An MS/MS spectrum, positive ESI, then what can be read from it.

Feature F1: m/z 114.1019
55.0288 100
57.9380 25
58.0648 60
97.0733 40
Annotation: C5H12N3+; most likely C5H11N3 as [M+H]+. No structure assigned. Observed at 16 s.
Possible structures for C5H11N3 [M+H]+ (probability): N'-amino-2-methyl-N-methylidenepropanimidamide, C=NC(=NN)C(C)C: 14%; 2-imino-1-N'-propylethene-1,1-diamine, CCCNC(N)=C=N: 5%; pyrrolidine-1-carboximidamide, N=C(N)N1CCCC1: 4%; other: 77%
Peak assignments: 58.0648 C3H8N+; 55.0288 C2H3N2+

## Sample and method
Organism listed for the study: Marine sponges, algae and tunicates
Study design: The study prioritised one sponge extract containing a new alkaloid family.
Run details: extract: n-BuOH partition of EtOH extract; material: marine sponge n-BuOH extract; method: UPLC-QTOF MS/MS, Agilent 6545
Study: Marine Specimens Lab
